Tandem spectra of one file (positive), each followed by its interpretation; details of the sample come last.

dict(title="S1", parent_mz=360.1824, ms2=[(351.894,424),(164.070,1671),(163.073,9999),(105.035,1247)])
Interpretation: Ion formula C20H26NO5+; adduct and structure open. This scan alone may not settle the call. Much of the strong signal is not assigned to this ion. Observed at 2.1 min.

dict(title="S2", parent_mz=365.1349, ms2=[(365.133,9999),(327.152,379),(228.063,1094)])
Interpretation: Best ion formula, uncertain: C20H22NaO5+. This ion alone may not settle the call. Observed at 2.5 min.

dict(title="S3", parent_mz=332.1483, ms2=[(315.135,1033),(151.453,761),(150.556,734),(150.061,3235),(149.059,9999,"C9H9O2+")])
Interpretation: Best ion formula, uncertain: C18H22NO5+. Confidence 0.77. Observed at 2.5 min.
Structure candidates for C18H18O5 [M+NH4]+, most likely first: Diethylene glycol dibenzoate, O=C(OCCOCCOC(=O)c1ccccc1)c1ccccc1, p=0.30; none of these, p=0.70

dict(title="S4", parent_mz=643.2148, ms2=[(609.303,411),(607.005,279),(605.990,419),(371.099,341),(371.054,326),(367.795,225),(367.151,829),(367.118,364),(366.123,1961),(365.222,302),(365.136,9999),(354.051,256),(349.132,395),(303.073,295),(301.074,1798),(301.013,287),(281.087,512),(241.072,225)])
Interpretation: Tentative formulas, best first: C36H35O11+ (82% of fragment height). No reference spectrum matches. Observed at 2.5 min.

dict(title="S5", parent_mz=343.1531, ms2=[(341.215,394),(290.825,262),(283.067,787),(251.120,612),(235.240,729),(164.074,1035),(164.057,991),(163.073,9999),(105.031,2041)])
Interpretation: Ion formula C20H23O5+; adduct and structure open. This scan alone may not settle the call. Much of the strong signal is not assigned to this ion. Observed at 2.6 min.

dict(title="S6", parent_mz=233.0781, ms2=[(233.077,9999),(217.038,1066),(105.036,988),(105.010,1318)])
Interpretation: Best ion formula, uncertain: C11H14NaO4+. This ion alone may not settle the call. Observed at 2.6 min.

dict(title="S7", parent_mz=360.1805, ms2=[(344.156,330),(343.237,261),(343.125,200),(323.045,356),(225.143,443),(206.102,356),(164.071,1183,"C9H10NO2+"),(163.075,9999,"C10H11O2+"),(163.037,600,"C9H7O3+"),(149.068,643),(105.033,1305,"C7H5O+")])
Interpretation: [M+NH4]+ of C20H22O5; best candidate, uncertain: Di(propylene glycol) dibenzoate, CC(COCC(C)OC(=O)c1ccccc1)OC(=O)c1ccccc1. Likely class: Benzene and substituted derivatives. Confidence 0.59. Observed at 2.7 min.
Structure candidates for C20H22O5 [M+NH4]+, most likely first: Di(propylene glycol) dibenzoate, CC(COCC(C)OC(=O)c1ccccc1)OC(=O)c1ccccc1, p=0.59; 2-(2-benzoyloxypropoxy)propyl benzoate, CC(COC(=O)c1ccccc1)OCC(C)OC(=O)c1ccccc1, p=0.12; 2-(1-benzoyloxypropan-2-yloxy)propyl benzoate, CC(COC(=O)c1ccccc1)OC(C)COC(=O)c1ccccc1, p=0.06; 3-(3-benzoyloxypropoxy)propyl benzoate, O=C(OCCCOCCCOC(=O)c1ccccc1)c1ccccc1, p=0.04; none of these, p=0.19

dict(title="S8", parent_mz=307.0008, ms2=[(289.256,9999),(231.960,7858,"C9H4ClNNaOS+ (loss of CH5N3O)"),(185.047,3394),(177.960,7681)])
Interpretation: Ion formula C10H9ClN4NaO2S+; adduct and structure open. This ion alone may not settle the call. Confidence 0.95. Observed at 2.8 min.

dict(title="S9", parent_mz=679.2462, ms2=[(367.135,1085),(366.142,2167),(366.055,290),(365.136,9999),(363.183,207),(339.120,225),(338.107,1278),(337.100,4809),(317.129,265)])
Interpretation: Tentative formulas, best first: C29H43O18+ (81% of fragment height). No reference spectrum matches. Observed at 3.1 min.

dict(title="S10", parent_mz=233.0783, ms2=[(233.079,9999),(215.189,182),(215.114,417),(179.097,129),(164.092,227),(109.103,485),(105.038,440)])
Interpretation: Best ion formula, uncertain: C11H14NaO4+. This ion alone may not settle the call. Observed at 3.1 min.

dict(title="S11", parent_mz=575.2245, ms2=[(373.025,747),(367.306,824),(367.106,824,"C17H19O9+"),(366.142,2126),(365.136,9999),(365.063,1590),(346.803,1016),(338.128,2031),(337.110,4079,"C20H17O5+"),(337.082,1820,"C21H14NaO3+"),(307.108,958,"C21H16NaO+"),(299.006,900),(262.124,1360),(261.113,1532),(261.078,785,"C14H13O5+"),(233.082,920,"C13H13O4+"),(233.024,920),(208.017,1302)])
Interpretation: Likely formula C31H36O9 ([M+Na]+, ion C31H36NaO9+). This scan alone may not settle the call. Confidence 0.72. Observed at 3.2 min.

dict(title="S12", parent_mz=360.1811, ms2=[(344.158,297),(341.009,297),(318.042,463),(301.241,258),(285.053,449),(222.931,225),(164.077,1196),(164.065,1473),(164.033,324),(163.074,9999,"C10H11O2+"),(106.036,383),(105.034,1097,"C7H5O+")])
Interpretation: [M+NH4]+ of C20H22O5; a weak lead is Di(propylene glycol) dibenzoate, CC(COCC(C)OC(=O)c1ccccc1)OC(=O)c1ccccc1 or something close to it. This scan alone may not settle the call. Confidence 0.60. Observed at 3.2 min.
Structure candidates for C20H22O5 [M+NH4]+, most likely first: Di(propylene glycol) dibenzoate, CC(COCC(C)OC(=O)c1ccccc1)OC(=O)c1ccccc1, p=0.26; 2-(2-benzoyloxypropoxy)propyl benzoate, CC(COC(=O)c1ccccc1)OCC(C)OC(=O)c1ccccc1, p=0.09; 2-(1-benzoyloxypropan-2-yloxy)propyl benzoate, CC(COC(=O)c1ccccc1)OC(C)COC(=O)c1ccccc1, p=0.08; 3-(3-benzoyloxypropoxy)propyl benzoate, O=C(OCCCOCCCOC(=O)c1ccccc1)c1ccccc1, p=0.06; none of these, p=0.51

dict(title="S13", parent_mz=163.0762, ms2=[(163.076,9999,"precursor"),(154.974,424),(145.105,307),(130.048,212),(105.033,2358,"C7H5O+ (loss of C3H6O)")])
Interpretation: Best ion formula, uncertain: C10H11O2+. Confidence 0.55. Observed at 3.4 min.
Structure candidates for C10H10O2 [M+H]+, most likely first: Allyl benzoate, C=CCOC(=O)c1ccccc1, p=0.26; none of these, p=0.74

dict(title="S14", parent_mz=163.0765, ms2=[(163.075,9999,"precursor"),(105.035,4726,"C7H5O+ (loss of C3H6O)"),(105.015,856)])
Interpretation: Likely formula C10H10O2 ([M+H]+, ion C10H11O2+). This scan alone may not settle the call. Confidence 0.75. Observed at 3.4 min.
Structure candidates for C10H10O2 [M+H]+, most likely first: Benzoylacetone, CC(=O)CC(=O)c1ccccc1, p=0.39; Allyl benzoate, C=CCOC(=O)c1ccccc1, p=0.13; none of these, p=0.48

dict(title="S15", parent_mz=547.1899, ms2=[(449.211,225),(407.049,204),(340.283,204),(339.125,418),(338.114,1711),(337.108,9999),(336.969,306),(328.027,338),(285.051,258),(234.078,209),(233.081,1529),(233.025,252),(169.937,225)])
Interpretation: Tentative formulas, best first: C26H31N2O11+ (81% of fragment height). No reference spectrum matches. Observed at 3.4 min.

dict(title="S16", parent_mz=211.0967, ms2=[(196.968,1305),(196.154,1149),(193.125,470),(169.998,1384),(160.990,1410),(150.063,1723),(150.032,2115),(149.059,9999,"C9H9O2+ (*CCOC(=O)c1ccccc1)"),(121.101,1723,"C9H13+ (loss of C2H2O4)"),(105.034,2297,"C7H5O+ benzoyl")])
Interpretation: Likely 2-(2-Hydroxyethoxy)ethyl benzoate, O=C(OCCOCCO)c1ccccc1 (C11H14O4, [M+H]+). Likely class: Benzene and substituted derivatives. Confidence 0.76. Observed at 3.7 min.
Structure candidates for C11H14O4 [M+H]+, most likely first: 2-(2-Hydroxyethoxy)ethyl benzoate, O=C(OCCOCCO)c1ccccc1, p=0.76; none of these, p=0.24

dict(title="S17", parent_mz=343.1560, ms2=[(313.207,264),(298.070,443),(268.744,547),(259.258,330),(259.086,453),(240.004,302),(212.953,321),(164.084,896),(164.057,528),(163.074,9999,"C10H11O2+"),(163.028,1179),(162.940,641),(105.032,2697,"C7H5O+"),(105.011,340)])
Interpretation: [M+H]+ of C20H22O5; best candidate, uncertain: Di(propylene glycol) dibenzoate, CC(COCC(C)OC(=O)c1ccccc1)OC(=O)c1ccccc1. This scan alone may not settle the call. Confidence 0.50. Observed at 3.7 min.
Structure candidates for C20H22O5 [M+H]+, most likely first: Di(propylene glycol) dibenzoate, CC(COCC(C)OC(=O)c1ccccc1)OC(=O)c1ccccc1, p=0.50; 2-(2-benzoyloxypropoxy)propyl benzoate, CC(COC(=O)c1ccccc1)OCC(C)OC(=O)c1ccccc1, p=0.04; none of these, p=0.46

dict(title="S18", parent_mz=707.2769, ms2=[(456.916,638),(407.057,810),(395.042,828),(391.066,586),(376.986,1000),(367.102,914),(366.165,776),(366.132,2241),(365.134,9999),(365.056,1293),(364.946,690),(344.139,759),(337.120,1655),(337.055,690),(310.755,517),(306.014,948),(298.167,793),(129.055,1345,"C6H9O3+")])
Interpretation: [2M+Na]+ of C20H22O5; best candidate, uncertain: Di(propylene glycol) dibenzoate, CC(COCC(C)OC(=O)c1ccccc1)OC(=O)c1ccccc1. This ion alone may not settle the call. Confidence 0.56. Observed at 3.7 min.

dict(title="S19", parent_mz=360.1821, ms2=[(343.154,246),(251.139,231),(233.078,246),(230.077,362),(179.044,231),(164.078,1268),(163.075,9999,"C10H11O2+"),(163.017,207),(105.034,1355,"C7H5O+")])
Interpretation: [M+NH4]+ of C20H22O5; best candidate, uncertain: Di(propylene glycol) dibenzoate, CC(COCC(C)OC(=O)c1ccccc1)OC(=O)c1ccccc1. Likely class: Benzene and substituted derivatives. Confidence 0.62. Observed at 3.8 min.
Structure candidates for C20H22O5 [M+NH4]+, most likely first: Di(propylene glycol) dibenzoate, CC(COCC(C)OC(=O)c1ccccc1)OC(=O)c1ccccc1, p=0.62; 2-(2-benzoyloxypropoxy)propyl benzoate, CC(COC(=O)c1ccccc1)OCC(C)OC(=O)c1ccccc1, p=0.14; 2-(1-benzoyloxypropan-2-yloxy)propyl benzoate, CC(COC(=O)c1ccccc1)OC(C)COC(=O)c1ccccc1, p=0.06; 3-(3-benzoyloxypropoxy)propyl benzoate, O=C(OCCCOCCCOC(=O)c1ccccc1)c1ccccc1, p=0.04; none of these, p=0.14

dict(title="S20", parent_mz=575.2242, ms2=[(538.292,989),(537.968,1299),(367.159,1328),(366.143,6186),(366.116,1496),(366.058,989),(365.133,9999,"C20H22NaO5+"),(365.074,1074),(339.228,1356),(339.174,1271),(338.123,2062),(337.107,5366),(332.978,1440),(306.986,1299),(261.106,4067),(257.096,1271),(233.075,1694),(175.039,1468,"C10H7O3+")])
Interpretation: Likely formula C31H36O9 ([M+Na]+, ion C31H36NaO9+). This scan alone may not settle the call. Confidence 0.73. Observed at 3.8 min.

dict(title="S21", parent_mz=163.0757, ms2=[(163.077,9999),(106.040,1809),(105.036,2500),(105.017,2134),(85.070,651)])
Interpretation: Likely formula C10H10O2 ([M+H]+, ion C10H11O2+). Observed at 3.9 min.

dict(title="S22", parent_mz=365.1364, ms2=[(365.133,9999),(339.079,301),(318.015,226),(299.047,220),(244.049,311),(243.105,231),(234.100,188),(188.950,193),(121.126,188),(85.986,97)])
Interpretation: Best ion formula, uncertain: C20H22NaO5+. This ion alone may not settle the call. Observed at 4.1 min.

dict(title="S23", parent_mz=315.1226, ms2=[(273.135,231),(150.062,1236),(149.060,9999,"C9H9O2+ (*CCOC(=O)c1ccccc1)"),(149.032,1304),(105.036,970),(104.997,211)])
Interpretation: Likely Diethylene glycol dibenzoate, O=C(OCCOCCOC(=O)c1ccccc1)c1ccccc1 (C18H18O5, [M+H]+). This scan alone may not settle the call. Confidence 0.86. Observed at 4.1 min.
Structure candidates for C18H18O5 [M+H]+, most likely first: Diethylene glycol dibenzoate, O=C(OCCOCCOC(=O)c1ccccc1)c1ccccc1, p=0.86; none of these, p=0.14

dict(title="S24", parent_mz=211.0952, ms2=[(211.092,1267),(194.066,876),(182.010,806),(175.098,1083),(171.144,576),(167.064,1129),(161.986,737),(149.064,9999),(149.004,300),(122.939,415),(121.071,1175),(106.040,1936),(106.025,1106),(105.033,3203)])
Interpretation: Ion formula C11H15O4+; adduct and structure open. This scan alone may not settle the call. Much of the strong signal is not assigned to this ion. Observed at 4.2 min.

dict(title="S25", parent_mz=343.1539, ms2=[(343.153,205,"precursor"),(341.052,261),(302.099,226),(299.125,379),(285.057,370),(164.081,1193),(164.057,253),(163.075,9999,"C10H11O2+"),(151.086,287),(105.033,1798,"C7H5O+")])
Interpretation: [M+H]+ of C20H22O5; best candidate, uncertain: Di(propylene glycol) dibenzoate, CC(COCC(C)OC(=O)c1ccccc1)OC(=O)c1ccccc1. This scan alone may not settle the call. Confidence 0.65. Observed at 4.2 min.
Structure candidates for C20H22O5 [M+H]+, most likely first: Di(propylene glycol) dibenzoate, CC(COCC(C)OC(=O)c1ccccc1)OC(=O)c1ccccc1, p=0.65; 2-(2-benzoyloxypropoxy)propyl benzoate, CC(COC(=O)c1ccccc1)OCC(C)OC(=O)c1ccccc1, p=0.07; none of these, p=0.28

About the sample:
Mass spectrometer: maXis
Run type: pooled QC
Method: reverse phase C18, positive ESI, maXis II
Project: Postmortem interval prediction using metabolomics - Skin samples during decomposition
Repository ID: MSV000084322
